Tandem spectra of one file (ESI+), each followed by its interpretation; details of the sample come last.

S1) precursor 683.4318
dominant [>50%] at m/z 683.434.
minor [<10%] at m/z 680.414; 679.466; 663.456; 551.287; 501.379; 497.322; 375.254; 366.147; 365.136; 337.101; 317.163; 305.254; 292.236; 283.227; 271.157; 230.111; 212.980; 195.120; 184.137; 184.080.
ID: Ion formula probably C35H64NaO11+. Another ion of the same compound would help confirm this. Retention time: 8.0 min.

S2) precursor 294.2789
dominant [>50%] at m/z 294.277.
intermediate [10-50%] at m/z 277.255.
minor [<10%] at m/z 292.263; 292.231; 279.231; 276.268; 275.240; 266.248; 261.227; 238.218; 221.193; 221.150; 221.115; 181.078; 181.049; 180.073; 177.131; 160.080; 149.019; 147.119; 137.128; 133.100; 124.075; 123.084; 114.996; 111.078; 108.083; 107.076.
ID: Ion formula probably C19H36NO+. Retention time: 8.2 min.

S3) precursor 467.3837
dominant [>50%] at m/z 245.189.
intermediate [10-50%] at m/z 263.197 [C15H28NaO2+]; 246.191.
minor [<10%] at m/z 465.300; 465.242; 464.247; 451.356 [C29H48NaO2+ (CH4 lost)]; 371.299; 370.775; 357.790; 283.172; 265.201; 264.203; 247.196; 246.268; 244.184; 243.176 [C17H23O+]; 239.200; 231.173; 225.076; 223.205; 207.097; 195.025; 186.117; 179.066; 171.125; 151.074; 141.125.
ID: Ion formula probably C30H52NaO2+. Retention time: 8.4 min.

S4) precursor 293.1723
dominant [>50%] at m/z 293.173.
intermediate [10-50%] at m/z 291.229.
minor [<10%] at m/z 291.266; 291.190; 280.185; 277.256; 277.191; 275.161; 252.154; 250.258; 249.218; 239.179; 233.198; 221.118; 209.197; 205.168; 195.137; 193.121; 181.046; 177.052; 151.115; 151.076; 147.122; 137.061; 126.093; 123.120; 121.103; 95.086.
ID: Ion formula probably C17H25O4+. A better scan would help confirm this. Retention time: 8.1 min.

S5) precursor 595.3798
dominant [>50%] at m/z 595.382 [C31H56NaO9+ (precursor)].
intermediate [10-50%] at m/z 319.223 [C18H32NaO3+]; 317.247; 317.204; 317.113; 302.140; 301.142.
minor [<10%] at m/z 574.393; 509.278; 496.724; 477.782; 410.192; 394.997; 339.111; 337.112; 321.240 [C18H34NaO3+]; 321.216; 319.175; 316.250; 315.220 [C17H31O5+]; 271.020; 265.120; 214.122; 206.088; 189.163; 184.073; 149.022 [C6H6NaO3+]; 123.051.
ID: Tentatively CCCCCCCCCc1ccc(OCCOCCOCCOCCOCCOCCOCCOCCO)cc1 (C31H56O9, [M+Na]+). Another ion of the same compound would help confirm this. Retention time: 8.0 min.

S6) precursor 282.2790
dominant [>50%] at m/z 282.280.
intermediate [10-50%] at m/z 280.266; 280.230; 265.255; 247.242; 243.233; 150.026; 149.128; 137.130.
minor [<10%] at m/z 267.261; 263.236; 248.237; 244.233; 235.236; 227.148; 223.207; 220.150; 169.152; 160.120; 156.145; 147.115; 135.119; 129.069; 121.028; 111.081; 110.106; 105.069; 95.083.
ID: Composition C18H36NO+; not identified further. Retention time: 9.1 min.

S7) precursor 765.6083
dominant [>50%] at m/z 184.073 [C5H15NO4P+].
intermediate [10-50%] at m/z 765.611 [C41H86N2O8P+ (precursor)]; 474.283.
minor [<10%] at m/z 763.579; 480.268; 475.292; 469.339 [C22H50N2O6P+]; 464.266; 413.187; 388.247; 206.059; 196.989; 185.081 [C9H13O4+]; 125.001.
ID: A weak lead: PC 33:0, C41H82NO8P, [M+NH4]+. Retention time: 8.7 min.

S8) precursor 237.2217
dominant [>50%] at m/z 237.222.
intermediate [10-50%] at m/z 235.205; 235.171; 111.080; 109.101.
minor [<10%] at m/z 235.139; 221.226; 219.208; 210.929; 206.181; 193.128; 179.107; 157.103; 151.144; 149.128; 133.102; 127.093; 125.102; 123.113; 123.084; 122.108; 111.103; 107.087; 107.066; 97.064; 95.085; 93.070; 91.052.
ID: Ion formula probably C16H29O+. Retention time: 9.5 min.

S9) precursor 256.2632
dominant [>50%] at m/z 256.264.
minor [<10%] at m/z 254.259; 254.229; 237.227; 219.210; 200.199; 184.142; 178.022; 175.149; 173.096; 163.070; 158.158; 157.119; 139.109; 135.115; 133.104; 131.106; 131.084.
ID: Ion formula probably C16H34NO+. A better scan would help confirm this. Retention time: 9.0 min.

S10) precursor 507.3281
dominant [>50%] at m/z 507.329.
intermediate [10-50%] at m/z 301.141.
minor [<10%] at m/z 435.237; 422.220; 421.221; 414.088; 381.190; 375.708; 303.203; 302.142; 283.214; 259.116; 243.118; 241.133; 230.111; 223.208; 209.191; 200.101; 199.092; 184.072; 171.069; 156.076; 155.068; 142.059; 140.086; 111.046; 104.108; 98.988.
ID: Ion formula probably C29H47O7+. Retention time: 8.1 min.

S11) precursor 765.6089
dominant [>50%] at m/z 184.074 [C5H15NO4P+].
intermediate [10-50%] at m/z 765.608 [C41H86N2O8P+ (precursor)]; 369.299 [C22H41O4+].
minor [<10%] at m/z 762.592; 762.485; 748.481; 743.489; 738.541; 736.523; 579.541; 578.539; 577.549; 451.320; 422.257; 421.256; 396.322; 371.304; 370.297 [C21H40NO4+]; 365.153; 349.161; 337.105; 335.211; 186.081; 185.077; 166.064; 164.835; 156.813; 125.001 [C2H6O4P+].
ID: A weak lead: PC 33:0, C41H82NO8P, [M+NH4]+. Retention time: 9.3 min.

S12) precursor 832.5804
dominant [>50%] at m/z 184.073 [C5H15NO4P+].
intermediate [10-50%] at m/z 832.584 [C48H83NO8P+ (precursor)]; 185.077.
minor [<10%] at m/z 830.671; 830.566; 829.530; 828.556; 815.601; 775.515; 653.529; 651.529; 647.495; 646.486; 604.494; 546.383; 383.322; 250.179; 189.160; 186.077; 168.078 [C5H15NO3P+]; 168.054; 146.983; 144.080.
ID: Ion C48H83NO8P+, likely [M+H]+ of C48H82NO8P; structure open. Likely class: Glycerophospholipids. A better scan would help confirm this. Retention time: 9.7 min.

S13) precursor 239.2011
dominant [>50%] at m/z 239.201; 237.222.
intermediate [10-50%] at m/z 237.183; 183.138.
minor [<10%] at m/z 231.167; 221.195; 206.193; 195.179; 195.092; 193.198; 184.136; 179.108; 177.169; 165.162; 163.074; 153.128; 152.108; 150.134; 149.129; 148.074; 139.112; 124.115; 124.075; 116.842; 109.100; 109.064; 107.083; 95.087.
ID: Ion formula probably C15H27O2+. Retention time: 8.7 min.

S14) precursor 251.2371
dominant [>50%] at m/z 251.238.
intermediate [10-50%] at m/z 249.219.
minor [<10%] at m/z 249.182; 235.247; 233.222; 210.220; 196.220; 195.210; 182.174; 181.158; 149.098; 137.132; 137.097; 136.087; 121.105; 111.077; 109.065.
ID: Ion formula probably C17H31O+. Retention time: 9.8 min.

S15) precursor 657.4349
dominant [>50%] at m/z 545.312 [C31H45O8+ (C8H16 lost)]; 489.249 [C27H37O8+ (C12H24 lost)]; 323.188 [C18H27O5+]; 267.125 [C14H19O5+].
intermediate [10-50%] at m/z 546.314; 528.302; 527.301 [C31H43O7+ (C8H18O lost)]; 490.251; 471.236 [C27H35O7+ (C12H26O lost)]; 434.190; 433.184 [C23H29O8+]; 416.175; 415.179 [C23H27O7+]; 379.247 [C22H35O5+]; 324.188; 286.142; 268.127; 219.176 [C15H23O+]; 163.112 [C11H15O+]; 161.079; 107.051; 101.058.
minor [<10%] at m/z 603.384; 492.929; 491.247; 337.106 [C20H17O5+]; 333.166 [C26H21+]; 279.988.
ID: Tentatively CC(C)(C)c1cc(CCC(=O)OCC(CO)(CO)COC(=O)CCc2cc(C(C)(C)C)c(O)c(C(C)(C)C)c2)cc(C(C)(C)C)c1O (C39H60O8, [M+H]+). Likely class: Benzene and substituted derivatives. Retention time: 9.2 min.
Possible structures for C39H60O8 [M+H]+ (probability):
0.57 CC(C)(C)c1cc(CCC(=O)OCC(CO)(CO)COC(=O)CCc2cc(C(C)(C)C)c(O)c(C(C)(C)C)c2)cc(C(C)(C)C)c1O
0.04 CC(C)(C)c1cc(CCC(=O)OCC(C)(COC(=O)CCc2cc(C(C)(C)C)c(O)c(C(C)(C)C)c2)C(O)O)cc(C(C)(C)C)c1O
0.39 something else

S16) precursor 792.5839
dominant [>50%] at m/z 184.074 [C5H15NO4P+].
intermediate [10-50%] at m/z 792.586 [C46H83NO7P+ (precursor)]; 651.539 [C43H71O4+ (C3H12NO3P lost)].
minor [<10%] at m/z 790.578; 789.691; 789.575; 606.536; 483.343; 385.263; 376.260 [C19H39NO4P+]; 369.286; 365.127; 335.221 [C20H31O4+]; 185.077; 125.001 [C2H6O4P+].
ID: Ion C46H83NO7P+, likely [M+H]+ of C46H82NO7P; structure open. Likely class: Glycerophospholipids. Retention time: 9.3 min.

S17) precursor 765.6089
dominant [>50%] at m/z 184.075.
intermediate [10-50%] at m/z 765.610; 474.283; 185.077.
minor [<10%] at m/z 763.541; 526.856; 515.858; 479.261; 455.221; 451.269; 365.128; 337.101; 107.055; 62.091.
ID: Ion C41H86N2O8P+, likely [M+NH4]+ of C41H82NO8P; structure open. Retention time: 8.8 min.

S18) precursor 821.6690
dominant [>50%] at m/z 184.074 [C5H15NO4P+].
intermediate [10-50%] at m/z 821.670 [C45H94N2O8P+ (precursor)]; 818.572; 516.332; 430.296; 185.078.
minor [<10%] at m/z 819.685; 819.592; 817.211; 640.526 [C34H75NO7P+ (C11H19NO lost)]; 619.663; 595.831; 585.379; 575.494 [C32H68N2O4P+]; 517.397; 495.282; 196.073 [C6H15NO4P+]; 168.081 [C12H10N+]; 125.004.
ID: Ion formula probably C45H94N2O8P+. Retention time: 9.5 min.

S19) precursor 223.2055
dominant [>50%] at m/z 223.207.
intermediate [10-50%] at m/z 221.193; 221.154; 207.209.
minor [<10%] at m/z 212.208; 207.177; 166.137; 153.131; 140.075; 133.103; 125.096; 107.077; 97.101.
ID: Ion formula probably C15H27O+. Retention time: 9.3 min.

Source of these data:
Organism: Tunicata
Instrument: Bruker Maxis qTOF
Study design: Extracts of South African tunicates were profiled by LC-MS/MS for molecular networking. The runs are individual collected specimens with no designed comparison.
Preparation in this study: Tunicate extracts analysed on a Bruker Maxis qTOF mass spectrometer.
Setting: South Africa marine collection
Method: Bruker Maxis qTOF
Material: tunicate extract
Title: South African Tunicate Collection
